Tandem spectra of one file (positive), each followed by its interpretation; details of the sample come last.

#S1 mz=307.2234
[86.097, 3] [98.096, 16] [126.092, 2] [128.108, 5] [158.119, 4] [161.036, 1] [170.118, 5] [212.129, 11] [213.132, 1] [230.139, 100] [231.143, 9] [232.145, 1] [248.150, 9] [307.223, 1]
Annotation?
Best ion formula, uncertain: C14H31N2O5+. RT = 0.2 min.
Structure candidates for C14H31N2O5 [M]+, most likely first: 9% C[N+](C)(C)CCCCCNC1C(O)OC(CO)C(O)C1O (in silico) | 7% C[N+](C)(C)CCCCCNC(C=O)C(O)C(O)C(O)CO (in silico) | 84% not listed
Annotated peaks: 98.096: C6H12N+ | 128.108: C7H14NO+ | 212.129: C11H18NO3+ (C3H13NO2 lost) | 230.139: C11H20NO4+ (C3H11NO lost) | 248.150: C11H22NO5+ (C3H9N lost) | 307.223: C14H31N2O5+ precursor

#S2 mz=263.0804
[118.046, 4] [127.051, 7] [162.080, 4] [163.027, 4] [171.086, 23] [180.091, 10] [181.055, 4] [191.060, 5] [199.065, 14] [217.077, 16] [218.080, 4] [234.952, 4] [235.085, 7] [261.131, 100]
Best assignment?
Losses from the precursor: CH2O2 to 217.077, CH2O2 + H2O to 199.065. RT = 1.0 min

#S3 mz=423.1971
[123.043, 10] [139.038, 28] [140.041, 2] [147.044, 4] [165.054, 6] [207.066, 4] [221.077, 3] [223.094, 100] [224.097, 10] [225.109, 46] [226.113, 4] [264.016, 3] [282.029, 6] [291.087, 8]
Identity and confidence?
Best ion formula, uncertain: C20H32NaO8+. This scan alone may not settle the call. RT = 1.4 min.
Annotated peaks: 223.094: C10H16NaO4+ | 225.109: C10H18NaO4+ | 291.087: C13H16NaO6+

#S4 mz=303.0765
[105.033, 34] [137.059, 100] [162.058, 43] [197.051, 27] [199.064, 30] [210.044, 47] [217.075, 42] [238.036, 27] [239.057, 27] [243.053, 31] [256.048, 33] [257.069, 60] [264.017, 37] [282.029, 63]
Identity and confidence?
Losses from the precursor: CH2O2 to 257.069, C2H4O2 to 243.053, C3H2O3 to 217.075, C2H8NO4P to 162.058. RT = 1.5 min

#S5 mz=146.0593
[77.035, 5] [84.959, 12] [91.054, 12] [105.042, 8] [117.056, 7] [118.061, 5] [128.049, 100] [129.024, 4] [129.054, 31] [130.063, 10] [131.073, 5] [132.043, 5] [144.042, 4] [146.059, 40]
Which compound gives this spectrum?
Ion formula C9H8NO+; adduct and structure open. This scan alone may not settle the call. RT = 2.6 min.
Annotated peaks: 91.054: C7H7+ (C2HNO lost) | 128.049: C9H6N+ (H2O lost) | 132.043: C8H6NO+ (CH2 lost) | 146.059: C9H8NO+ precursor

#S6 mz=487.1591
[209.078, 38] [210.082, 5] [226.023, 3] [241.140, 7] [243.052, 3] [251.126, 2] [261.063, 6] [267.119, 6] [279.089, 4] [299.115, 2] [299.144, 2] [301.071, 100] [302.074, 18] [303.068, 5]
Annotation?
Ranked ion formulas (unconfirmed): C23H28NaO10+ 0.20. RT = 2.7 min

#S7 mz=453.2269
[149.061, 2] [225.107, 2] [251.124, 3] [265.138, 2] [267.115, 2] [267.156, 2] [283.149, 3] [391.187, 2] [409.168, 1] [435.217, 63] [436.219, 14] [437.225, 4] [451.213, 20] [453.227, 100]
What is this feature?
Ranked ion formulas (unconfirmed): C22H33N2O8+ 0.12. Losses from the precursor: H2O to 435.217. RT = 2.9 min

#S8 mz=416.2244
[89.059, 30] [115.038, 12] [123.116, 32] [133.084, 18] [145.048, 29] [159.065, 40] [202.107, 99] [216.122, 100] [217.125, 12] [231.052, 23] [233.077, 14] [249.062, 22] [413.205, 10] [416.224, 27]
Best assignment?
Ion C20H34NO8+, likely [M+H]+ of C20H33NO8; structure open. This scan alone may not settle the call. RT = 3.0 min.
Annotated peaks: 89.059: C4H9O2+ | 115.038: C5H7O3+ | 123.116: C9H15+ | 133.084: C6H13O3+ | 145.048: C6H9O4+ | 159.065: C7H11O4+ | 202.107: C9H16NO4+ | 216.122: C10H18NO4+ | 231.052: C9H11O7+ | 249.062: C9H13O8+ | 416.224: C20H34NO8+ precursor

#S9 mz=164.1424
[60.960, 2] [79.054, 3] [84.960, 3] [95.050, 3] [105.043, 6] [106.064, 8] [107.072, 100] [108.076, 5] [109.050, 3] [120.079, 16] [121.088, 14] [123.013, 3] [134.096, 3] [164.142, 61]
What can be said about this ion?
Ion C11H18N+, likely [M+H]+ of C11H17N; structure open. RT = 3.0 min.
Annotated peaks: 106.064: C7H8N+ (C4H10 lost) | 120.079: C8H10N+ (C3H8 lost) | 164.142: C11H18N+ precursor

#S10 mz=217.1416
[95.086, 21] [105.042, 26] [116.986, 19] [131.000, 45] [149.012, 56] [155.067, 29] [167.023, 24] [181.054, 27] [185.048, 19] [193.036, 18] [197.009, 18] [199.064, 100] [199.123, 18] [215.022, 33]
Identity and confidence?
Unassigned. RT = 3.1 min

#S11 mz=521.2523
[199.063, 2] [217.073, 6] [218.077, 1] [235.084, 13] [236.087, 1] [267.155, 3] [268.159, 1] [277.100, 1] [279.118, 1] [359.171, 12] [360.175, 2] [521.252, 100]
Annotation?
Best ion formula, uncertain: C22H42NaO12+. This ion alone may not settle the call. RT = 3.1 min.
Annotated peaks: 199.063: C9H11O5+ | 217.073: C9H13O6+ | 235.084: C9H15O7+ | 267.155: C13H24NaO4+ | 359.171: C15H28NaO8+ | 521.252: C22H42NaO12+ precursor

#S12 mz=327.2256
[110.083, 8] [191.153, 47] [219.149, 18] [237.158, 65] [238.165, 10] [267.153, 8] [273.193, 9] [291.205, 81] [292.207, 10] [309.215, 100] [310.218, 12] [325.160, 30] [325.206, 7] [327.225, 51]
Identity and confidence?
Ion C17H31N2O4+, likely [M+H]+ of C17H30N2O4; structure open. RT = 3.1 min.
Annotated peaks: 191.153: C12H19N2+ | 237.158: C13H21N2O2+ (C4H10O2 lost) | 291.205: C17H27N2O2+ (2 H2O lost) | 309.215: C17H29N2O3+ (H2O lost) | 327.225: C17H31N2O4+ precursor

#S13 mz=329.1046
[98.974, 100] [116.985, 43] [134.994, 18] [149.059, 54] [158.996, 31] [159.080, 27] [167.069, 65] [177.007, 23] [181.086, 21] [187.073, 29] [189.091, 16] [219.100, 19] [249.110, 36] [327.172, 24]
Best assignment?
Reads as calcium adduct ion (CaC18H20NONa+). RT = 3.1 min

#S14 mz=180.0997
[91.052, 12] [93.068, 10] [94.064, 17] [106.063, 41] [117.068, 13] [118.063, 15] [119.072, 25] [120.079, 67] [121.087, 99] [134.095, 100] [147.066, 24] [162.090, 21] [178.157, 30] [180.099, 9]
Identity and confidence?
Losses from the precursor: H2O to 162.090, CH2O2 to 134.095, C2H4O2 to 120.079. RT = 3.6 min

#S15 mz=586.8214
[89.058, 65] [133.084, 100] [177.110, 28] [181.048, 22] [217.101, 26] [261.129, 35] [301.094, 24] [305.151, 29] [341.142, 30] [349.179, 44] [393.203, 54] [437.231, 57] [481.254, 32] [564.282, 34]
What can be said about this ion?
By mass alone: 89.058 C4H9O2+. Possible markers: 89.058 (polyethylene glycol unit). RT = 3.8 min

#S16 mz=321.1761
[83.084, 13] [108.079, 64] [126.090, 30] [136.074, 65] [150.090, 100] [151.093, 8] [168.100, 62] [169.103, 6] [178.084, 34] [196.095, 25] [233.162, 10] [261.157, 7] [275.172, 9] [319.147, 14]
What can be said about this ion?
Ranked ion formulas (unconfirmed): C12H25N4O6+ 0.14. By mass alone: 83.084 C6H11+. RT = 3.9 min

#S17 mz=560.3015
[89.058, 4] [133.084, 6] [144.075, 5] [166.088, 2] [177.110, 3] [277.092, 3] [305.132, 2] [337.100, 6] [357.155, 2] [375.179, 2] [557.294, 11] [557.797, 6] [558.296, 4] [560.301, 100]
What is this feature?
By mass alone: 144.075 C5H10N3O2+, 89.058 C4H9O2+. Possible markers: 89.058 (polyethylene glycol unit). RT = 4.0 min

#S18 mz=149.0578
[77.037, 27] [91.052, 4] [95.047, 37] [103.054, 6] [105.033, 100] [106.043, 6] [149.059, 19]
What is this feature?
Ranked ion formulas (unconfirmed): C7H10NaO2+ 0.09. RT = 4.0 min

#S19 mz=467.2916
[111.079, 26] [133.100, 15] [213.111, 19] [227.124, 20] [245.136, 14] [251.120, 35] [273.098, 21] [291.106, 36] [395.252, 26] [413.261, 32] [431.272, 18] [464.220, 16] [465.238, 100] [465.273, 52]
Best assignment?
Losses from the precursor: 2 H2O to 431.272, 3 H2O to 413.261. RT = 4.4 min

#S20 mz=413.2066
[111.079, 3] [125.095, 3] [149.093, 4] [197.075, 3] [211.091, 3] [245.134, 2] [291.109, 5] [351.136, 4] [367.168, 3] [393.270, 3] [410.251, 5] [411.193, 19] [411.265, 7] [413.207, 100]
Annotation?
Best ion formula, uncertain: C23H29N2O5+. This spectrum alone may not be enough to confirm it. RT = 4.4 min

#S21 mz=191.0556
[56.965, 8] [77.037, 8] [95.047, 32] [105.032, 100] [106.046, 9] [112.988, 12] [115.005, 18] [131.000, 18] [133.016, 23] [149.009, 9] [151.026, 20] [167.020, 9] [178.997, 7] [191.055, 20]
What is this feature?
Ranked ion formulas (unconfirmed): C8H7N4O2+ 0.14. RT = 4.6 min

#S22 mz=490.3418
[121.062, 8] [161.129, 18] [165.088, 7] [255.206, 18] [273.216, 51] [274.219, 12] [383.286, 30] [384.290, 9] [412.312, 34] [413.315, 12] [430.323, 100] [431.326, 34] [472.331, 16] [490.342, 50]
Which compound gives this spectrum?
Losses from the precursor: H2O to 472.331, C2H4O2 to 430.323. RT = 4.6 min

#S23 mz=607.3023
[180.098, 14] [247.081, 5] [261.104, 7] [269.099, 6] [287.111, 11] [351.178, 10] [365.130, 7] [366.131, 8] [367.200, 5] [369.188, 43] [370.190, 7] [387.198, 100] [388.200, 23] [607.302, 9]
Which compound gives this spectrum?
Ranked ion formulas (unconfirmed): C34H43N2O8+ 0.14; C27H48N2O11P+ 0.09. RT = 4.7 min

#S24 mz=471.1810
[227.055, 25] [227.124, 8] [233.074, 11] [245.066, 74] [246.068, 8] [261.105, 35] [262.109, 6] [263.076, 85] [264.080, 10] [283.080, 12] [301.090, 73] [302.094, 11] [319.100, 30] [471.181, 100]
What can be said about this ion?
Ranked ion formulas (unconfirmed): C21H31N2O8S+ 0.10. RT = 4.8 min

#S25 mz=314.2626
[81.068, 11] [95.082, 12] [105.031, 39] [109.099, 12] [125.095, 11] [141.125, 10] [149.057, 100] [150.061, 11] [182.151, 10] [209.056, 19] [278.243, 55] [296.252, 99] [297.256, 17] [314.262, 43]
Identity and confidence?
Losses from the precursor: H2O to 296.252, 2 H2O to 278.243. RT = 4.9 min

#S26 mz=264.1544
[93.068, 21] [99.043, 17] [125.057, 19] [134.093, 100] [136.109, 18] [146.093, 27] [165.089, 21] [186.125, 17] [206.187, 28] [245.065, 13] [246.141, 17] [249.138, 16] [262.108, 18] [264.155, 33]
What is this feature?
No annotation. RT = 4.9 min

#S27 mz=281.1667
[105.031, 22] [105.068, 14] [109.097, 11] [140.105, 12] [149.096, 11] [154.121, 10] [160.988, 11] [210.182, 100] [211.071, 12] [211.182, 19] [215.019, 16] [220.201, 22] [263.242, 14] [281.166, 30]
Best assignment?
Unassigned. RT = 5.1 min

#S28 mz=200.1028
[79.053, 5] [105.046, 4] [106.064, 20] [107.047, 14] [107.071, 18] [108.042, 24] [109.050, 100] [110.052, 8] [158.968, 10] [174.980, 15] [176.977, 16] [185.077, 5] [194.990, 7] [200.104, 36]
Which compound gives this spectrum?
Best ion formula, uncertain: C8H14N3O3+. RT = 5.1 min.
Annotated peaks: 79.053: C6H7+ | 105.046: C6H5N2+ (C2H9NO3 lost) | 106.064: C7H8N+ (CH6N2O3 lost) | 107.071: C4H11O3+ (C4H3N3 lost) | 200.104: C8H14N3O3+ precursor

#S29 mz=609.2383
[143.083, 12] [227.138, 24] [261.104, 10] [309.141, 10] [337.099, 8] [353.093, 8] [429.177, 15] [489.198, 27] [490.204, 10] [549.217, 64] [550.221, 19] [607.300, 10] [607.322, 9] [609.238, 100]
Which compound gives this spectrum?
Losses from the precursor: C2H4O2 to 549.217, C6H12O6 to 429.177. RT = 5.2 min

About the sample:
Source: Homo sapiens
Instrument: impact
Study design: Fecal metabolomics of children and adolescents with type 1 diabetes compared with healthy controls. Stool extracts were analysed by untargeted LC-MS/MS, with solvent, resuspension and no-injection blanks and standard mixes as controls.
Extract: methanol-water (1:1)
Clinical group: healthy
Method: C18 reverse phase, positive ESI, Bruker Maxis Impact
Material: feces
Study: SEED Grants - - Fecal
Tags: GNPS, SEED Grants, Metabolomics, Fecal
Repository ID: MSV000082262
